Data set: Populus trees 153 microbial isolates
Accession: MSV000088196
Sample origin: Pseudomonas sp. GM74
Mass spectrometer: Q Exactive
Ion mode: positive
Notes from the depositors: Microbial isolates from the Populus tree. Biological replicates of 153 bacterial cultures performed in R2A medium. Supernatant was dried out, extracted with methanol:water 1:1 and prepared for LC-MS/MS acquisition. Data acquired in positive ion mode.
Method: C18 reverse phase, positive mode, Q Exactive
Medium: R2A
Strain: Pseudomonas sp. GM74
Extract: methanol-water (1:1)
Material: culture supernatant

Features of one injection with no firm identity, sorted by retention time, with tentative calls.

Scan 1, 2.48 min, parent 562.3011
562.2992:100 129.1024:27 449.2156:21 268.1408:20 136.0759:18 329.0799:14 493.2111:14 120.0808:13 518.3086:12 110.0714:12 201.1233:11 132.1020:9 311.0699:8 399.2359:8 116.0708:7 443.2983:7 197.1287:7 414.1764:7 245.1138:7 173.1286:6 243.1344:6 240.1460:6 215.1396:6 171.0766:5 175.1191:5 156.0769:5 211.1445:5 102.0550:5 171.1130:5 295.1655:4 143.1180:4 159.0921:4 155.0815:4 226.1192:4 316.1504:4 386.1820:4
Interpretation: Fragments with one fitting formula: 173.1286 C8H17N2O2+, 171.1130 C8H15N2O2+, 171.0766 C7H11N2O3+, 159.0921 C10H11N2+, 156.0769 C6H10N3O2+, 155.0815 C7H11N2O2+, 143.1180 C7H15N2O+, 136.0759 C8H10NO+, 132.1020 C6H14NO2+, 116.0708 C5H10NO2+, 110.0714 C5H8N3+, 102.0550 C4H8NO2+. Often a marker: 159.0921 (tryptophan immonium), 136.0759 (tyrosine immonium), 110.0714 (histidine immonium); isomers are possible. No formula scored well. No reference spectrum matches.

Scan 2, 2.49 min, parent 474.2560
103.0391:100[C4H7O3+] 133.0861:80[C6H13O3+] 129.1024:78 286.1400:71[C12H20N3O5+] 230.1139:53[C9H16N3O4+] 110.0714:50[C5H8N3+] 258.1454:43[C11H20N3O4+] 120.0809:42 132.1021:38[C6H14NO2+] 230.0776:36[C8H12N3O5+] 189.1237:34[C8H17N2O3+] 136.0758:33[C8H10NO+] 229.1187:33[C10H17N2O4+] 279.1337:30[C14H19N2O4+] 263.1395:29[C14H19N2O3+] 201.1238:26[C9H17N2O3+] 213.1235:26[C10H17N2O3+] 177.1124:26[C8H17O4+] 116.0707:25[C5H10NO2+] 143.1182:23[C7H15N2O+] 199.1806:21[C11H23N2O+] 213.0873:21[C9H13N2O4+] 240.1346:21[C11H18N3O3+] 229.1549:21[C11H21N2O3+] 131.0705:20[C6H11O3+] 183.1496:19[C10H19N2O+] 102.0552:19[C4H8NO2+] 147.0655:17[C6H11O4+] 371.2282:17[C17H31N4O5+] 211.1447:16[C11H19N2O2+] 156.0774:16[C6H10N3O2+] 215.1391:15[C10H19N2O3+] 245.1133:15[C10H17N2O5+] 185.1650:15[C10H21N2O+] 155.0816:14[C7H11N2O2+] 235.1184:14
Interpretation: C20H36N5O8+; most likely C20H35N5O8 as [M+H]+. No structure assigned. This scan alone may not settle the call.

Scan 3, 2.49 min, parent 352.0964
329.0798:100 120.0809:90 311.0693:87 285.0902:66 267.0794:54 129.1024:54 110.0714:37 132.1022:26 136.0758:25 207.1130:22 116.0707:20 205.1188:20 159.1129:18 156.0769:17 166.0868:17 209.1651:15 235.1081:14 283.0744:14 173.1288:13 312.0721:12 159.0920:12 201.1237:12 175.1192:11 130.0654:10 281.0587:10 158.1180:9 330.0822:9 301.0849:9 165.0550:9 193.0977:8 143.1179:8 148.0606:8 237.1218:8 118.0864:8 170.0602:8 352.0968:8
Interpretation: Fragments with one fitting formula: 166.0868 C9H12NO2+, 159.0920 C10H11N2+, 156.0769 C6H10N3O2+, 148.0606 C5H10NO4+, 143.1179 C7H15N2O+, 136.0758 C8H10NO+, 132.1022 C6H14NO2+, 130.0654 C9H8N+, 118.0864 C5H12NO2+, 116.0707 C5H10NO2+, 110.0714 C5H8N3+. Often a marker: 136.0758 (tyrosine immonium), 110.0714 (histidine immonium); isomers are possible. No formula scored well. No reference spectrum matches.

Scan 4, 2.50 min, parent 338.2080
167.1545:100[C10H19N2+] 223.1444:87[C12H19N2O2+] 195.1494:80[C11H19N2O+] 128.0707:14[C6H10NO2+] 241.1550:12[C12H21N2O3+ (C5H7NO lost)] 338.2076:6[C17H28N3O4+ precursor] 224.1480:6 168.1578:5 196.1529:4 129.1024:3 144.1021:2
Interpretation: C17H28N3O4+; most likely C17H27N3O4 as [M+H]+. No structure assigned.

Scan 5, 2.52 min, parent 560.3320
245.0772:100[C9H13N2O6+] 217.0823:77[C8H13N2O5+] 185.1652:55[C10H21N2O+] 157.1339:47[C8H17N2O+] 313.1511:46[C13H21N4O5+] 132.1021:46[C6H14NO2+] 213.1601:45[C11H21N2O2+] 129.1024:40 331.1615:22[C13H23N4O6+] 214.0826:22[C8H12N3O4+] 199.0714:22[C8H11N2O4+] 312.1560:19[C14H22N3O5+] 201.1238:19[C9H17N2O3+] 330.1661:18[C14H24N3O6+] 376.1715:18[C15H26N3O8+] 358.1613:17[C15H24N3O7+] 185.1288:17[C9H17N2O2+] 316.1147:16[C12H18N3O7+] 232.0934:16[C8H14N3O5+] 130.0502:15[C5H8NO3+] 243.1344:15[C11H19N2O4+] 120.0809:14 285.1561:14[C12H21N4O4+] 110.0714:14[C5H8N3+] 303.1668:14[C12H23N4O5+] 229.1191:12[C10H17N2O4+] 136.0759:11[C8H10NO+] 171.0767:10[C7H11N2O3+] 430.2307:10[C18H32N5O7+] 187.1078:9[C8H15N2O3+] 300.1555:9[C13H22N3O5+] 231.1706:9[C11H23N2O3+] 412.2194:9[C18H30N5O6+] 102.0551:9[C4H8NO2+] 197.1286:9[C10H17N2O2+] 245.1132:9[C10H17N2O5+]
Interpretation: Tentative composition C25H46N5O9+. This spectrum alone may not be enough to confirm it.

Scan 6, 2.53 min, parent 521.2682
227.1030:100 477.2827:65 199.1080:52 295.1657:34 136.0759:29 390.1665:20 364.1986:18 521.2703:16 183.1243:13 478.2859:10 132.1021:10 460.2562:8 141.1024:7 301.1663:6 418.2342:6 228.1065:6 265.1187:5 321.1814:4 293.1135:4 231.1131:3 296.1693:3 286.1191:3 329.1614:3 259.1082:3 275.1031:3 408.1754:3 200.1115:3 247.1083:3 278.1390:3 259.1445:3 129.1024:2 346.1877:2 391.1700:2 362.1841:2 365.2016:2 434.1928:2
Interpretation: Fragments with one fitting formula: 141.1024 C7H13N2O+, 136.0759 C8H10NO+, 132.1021 C6H14NO2+. Often a marker: 136.0759 (tyrosine immonium); isomers are possible. No formula scored well. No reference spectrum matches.

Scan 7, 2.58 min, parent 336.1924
219.1496:100[C13H19N2O+] 120.0810:79 247.1446:11[C14H19N2O2+ (C3H7NO2 lost)] 143.1181:9[C7H15N2O+] 189.1236:8[C8H17N2O3+] 129.1024:8 110.0714:7[C5H8N3+] 192.1021:6[C11H14NO2+] 263.1393:6[C14H19N2O3+ (C3H7NO lost)] 166.0865:5[C9H12NO2+] 220.1531:5 178.0866:5[C10H12NO2+] 121.0842:4 132.1021:3 116.0707:2
Interpretation: Tentatively Phe-Val-Ala, CC(NC(=O)C(NC(=O)C(N)Cc1ccccc1)C(C)C)C(=O)O or a related isomer (C17H25N3O4, [M+H]+).
Structure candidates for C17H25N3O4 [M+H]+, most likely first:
  Phe-Val-Ala, CC(NC(=O)C(NC(=O)C(N)Cc1ccccc1)C(C)C)C(=O)O, p=0.20
  something else, p=0.80

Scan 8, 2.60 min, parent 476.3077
133.0861:100[C6H13O3+] 201.1236:41 177.1124:30[C8H17O4+] 129.1024:19 110.0714:11 271.1041:11 120.0809:11 229.1186:10 155.0817:9 199.1807:8 459.2804:7[C20H43O11+ (NH3 lost)] 183.1131:6 249.0723:6 136.0759:5 116.0708:5 131.0706:5[C6H11O3+] 382.1364:5 221.1388:4 400.1469:4 134.0895:4 254.1502:4 159.0921:4 141.1024:4 197.1291:4 183.1492:4 249.0987:4 166.0864:3 283.1759:3 213.0869:3 202.1273:3 132.1022:3 245.1290:3 263.1403:3 130.0500:3 267.1096:3 169.1340:3
Interpretation: [M+NH4]+ of C20H42O11; probably decaethylene glycol, OCCOCCOCCOCCOCCOCCOCCOCCOCCOCCO or a near isomer.
Structure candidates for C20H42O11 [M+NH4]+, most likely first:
  decaethylene glycol, OCCOCCOCCOCCOCCOCCOCCOCCOCCOCCO, p=0.36
  something else, p=0.64

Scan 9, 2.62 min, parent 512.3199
512.3198:100[C23H42N7O6+ precursor] 175.1192:18[C6H15N4O2+] 271.1769:8[C12H23N4O3+] 158.0927:6[C6H12N3O2+] 213.1237:4[C10H17N2O3+] 214.1273:3 313.1222:2 116.0708:2[C5H10NO2+] 156.1135:2[C7H14N3O+] 115.0867:2[C5H11N2O+] 129.1024:2 268.1410:1[C11H18N5O3+] 249.1237:1[C13H17N2O3+] 120.0809:1 287.1372:1 399.2362:1[C17H31N6O5+] 197.1286:1[C10H17N2O2+] 338.2076:1[C17H28N3O4+] 366.1641:1 112.0870:1[C5H10N3+] 110.0714:1[C5H8N3+] 494.3093:1[C23H40N7O5+ (H2O lost)] 173.1288:1[C8H17N2O2+] 288.2034:1[C12H26N5O3+] 201.1236:1[C9H17N2O3+] 310.2126:1 136.0758:1 272.1807:1 452.2867:1 495.2940:1 228.1713:1 183.1497:1 253.1665:1 199.1444:1 156.0770:1 113.0712:1
Interpretation: C23H42N7O6+; most likely C23H41N7O6 as [M+H]+. No structure assigned.

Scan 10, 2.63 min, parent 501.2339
201.1389:100[C13H17N2+] 257.1288:73[C15H17N2O2+] 229.1340:58[C14H17N2O+] 257.1138:23[C11H17N2O5+] 132.0810:22[C9H10N+] 181.1338:20[C10H17N2O+] 129.1024:15 202.1423:10 484.2930:9 136.0759:8[C8H10NO+] 258.1324:7 404.1818:6[C20H26N3O6+ (C5H7NO lost)] 501.2344:6[C25H33N4O7+ precursor] 215.1392:5[C10H19N2O3+] 245.1136:5[C10H17N2O5+] 110.0715:5[C5H8N3+] 120.0810:5 230.1372:5 387.2409:5 197.1289:4[C10H17N2O2+] 116.0708:3 389.2188:3 211.1447:3 132.1021:3 155.0818:3 272.1609:3 474.3082:3 173.1288:3 211.1081:2 244.1295:2 143.1181:2 159.0920:2 229.1549:2 183.1494:2 102.0551:2
Interpretation: Tentative composition C25H33N4O7+.

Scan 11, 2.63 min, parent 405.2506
387.2397:100[C21H31N4O3+ (H2O lost)] 129.1024:90 197.1650:72[C11H21N2O+] 405.2502:41[C21H33N4O4+ precursor] 120.0810:39 110.0715:36[C5H8N3+] 274.1551:32[C15H20N3O2+] 370.2131:32[C21H28N3O3+ (H2O + NH3 lost)] 377.2546:28[C20H33N4O3+ (CO lost)] 136.0759:25[C8H10NO+] 388.2427:19 292.1658:18[C15H22N3O3+] 264.1711:15[C14H22N3O2+] 197.1284:13[C10H17N2O2+] 102.0551:13[C4H8NO2+] 116.0707:13[C5H10NO2+] 101.1074:13[C5H13N2+] 183.1493:12[C10H19N2O+] 132.1019:12[C6H14NO2+] 364.2213:11 188.0706:10[C11H10NO2+] 166.0864:10[C9H12NO2+] 247.1446:10[C14H19N2O2+] 281.1973:10[C14H25N4O2+] 156.0770:9[C6H10N3O2+] 245.1499:9[C11H21N2O4+] 201.1232:8[C9H17N2O3+] 263.1392:8[C14H19N2O3+] 182.0816:8[C9H12NO3+] 173.1288:8[C8H17N2O2+] 159.0920:8[C10H11N2+] 205.0977:8[C11H13N2O2+] 388.2224:7[C21H30N3O4+ (NH3 lost)] 155.0819:7[C7H11N2O2+] 249.1602:7[C14H21N2O2+] 148.0604:7[C5H10NO4+]
Interpretation: C21H33N4O4+; most likely C21H32N4O4 as [M+H]+. No structure assigned.

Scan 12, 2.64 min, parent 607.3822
213.1237:100[C10H17N2O3+] 296.1974:77[C15H26N3O3+] 197.1287:36[C10H17N2O2+] 367.2710:23[C19H35N4O3+] 395.2660:22[C20H35N4O4+] 169.1338:14[C9H17N2O+] 297.2007:7 116.0708:7[C5H10NO2+] 129.1024:5 214.1275:5 136.0759:4[C8H10NO+] 312.1921:4[C15H26N3O4+] 120.0810:3 171.1494:3 396.2687:3 110.0715:3 235.1447:2 263.1404:2 492.3200:2 368.2747:2
Interpretation: Tentatively CC(C)C(NC(=O)C1CCCN1)C(=O)NC(C(=O)NC(C(=O)N1CCCC1C(=O)N1CCCC1C(=O)O)C(C)C)C(C)C or a related isomer (C30H50N6O7, [M+H]+).
Structure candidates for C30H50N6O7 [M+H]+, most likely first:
  CC(C)C(NC(=O)C1CCCN1)C(=O)NC(C(=O)NC(C(=O)N1CCCC1C(=O)N1CCCC1C(=O)O)C(C)C)C(C)C, p=0.65
  CC(C)C(N)C(=O)N1CCCC1C(=O)NC(C(=O)NC(C(=O)N1CCCC1C(=O)N1CCCC1C(=O)O)C(C)C)C(C)C (in silico), p=0.04
  something else, p=0.31

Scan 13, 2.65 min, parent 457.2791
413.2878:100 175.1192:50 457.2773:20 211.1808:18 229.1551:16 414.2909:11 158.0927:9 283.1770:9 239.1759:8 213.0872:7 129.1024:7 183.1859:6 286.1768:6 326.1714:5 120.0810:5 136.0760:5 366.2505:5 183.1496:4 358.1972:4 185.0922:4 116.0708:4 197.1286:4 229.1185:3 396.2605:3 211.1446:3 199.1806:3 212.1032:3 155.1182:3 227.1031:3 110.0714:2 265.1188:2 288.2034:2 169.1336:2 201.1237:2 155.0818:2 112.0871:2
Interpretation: Fragments with one fitting formula: 158.0927 C6H12N3O2+, 136.0760 C8H10NO+. No formula scored well. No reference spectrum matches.

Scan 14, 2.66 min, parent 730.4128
730.4122:100[C34H57N7NaO9+ precursor] 686.3857:64 687.3887:11 129.1024:5 589.3311:5[C27H46N6NaO7+] 633.3573:4[C29H50N6NaO8+ (C5H7NO lost)] 171.0766:3[C7H11N2O3+] 136.0759:3[C8H10NO+] 120.0810:3 666.3332:2 155.0816:2 110.0714:2 665.3264:2 211.1447:2 118.0865:2 127.0868:2 245.1286:2 712.4010:2 629.3617:2 215.1393:1 226.1190:1 201.1237:1 197.1290:1 583.2734:1 143.0817:1
Interpretation: Tentatively CC(C)C(NC(=O)C(NC(=O)C1CCCN1C(=O)C(N)C(C)O)C(C)C)C(=O)NC(C(=O)N1CCCC1C(=O)N1CCCC1C(=O)O)C(C)C or a related isomer (C34H57N7O9, [M+Na]+). This ion alone may not settle the call.

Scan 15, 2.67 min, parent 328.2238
229.1550:100[C11H21N2O3+ (C5H9NO lost)] 328.2235:12[C16H30N3O4+ precursor] 197.1287:11[C10H17N2O2+] 169.1338:11[C9H17N2O+] 183.1494:11[C10H19N2O+] 230.1585:6 211.1444:4[C11H19N2O2+] 215.1393:3 198.0762:2 170.0814:2
Interpretation: Tentatively Diprotin B, CC(C)CC(NC(=O)C1CCCN1C(=O)C(N)C(C)C)C(=O)O or a related isomer (C16H29N3O4, [M+H]+). Likely class: Carboxylic acids and derivatives.
Structure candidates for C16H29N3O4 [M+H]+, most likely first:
  Diprotin B, CC(C)CC(NC(=O)C1CCCN1C(=O)C(N)C(C)C)C(=O)O, p=0.31
  CCC(C)C(NC(=O)C1CCCN1C(=O)C(N)C(C)C)C(=O)O, p=0.31
  something else, p=0.38

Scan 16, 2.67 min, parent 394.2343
235.1444:100[C13H19N2O2+] 136.0759:51[C8H10NO+] 263.1393:14[C14H19N2O3+] 236.1479:7 231.1707:6[C11H23N2O3+] 132.1020:2
Interpretation: Tentatively Tyr-Val-Ile, CCC(C)C(NC(=O)C(NC(=O)C(N)Cc1ccc(O)cc1)C(C)C)C(=O)O or a related isomer (C20H31N3O5, [M+H]+).
Structure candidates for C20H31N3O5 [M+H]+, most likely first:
  Tyr-Val-Leu, CC(C)CC(NC(=O)C(NC(=O)C(N)Cc1ccc(O)cc1)C(C)C)C(=O)O, p=0.11
  Tyr-Val-Ile, CCC(C)C(NC(=O)C(NC(=O)C(N)Cc1ccc(O)cc1)C(C)C)C(=O)O, p=0.07
  something else, p=0.82
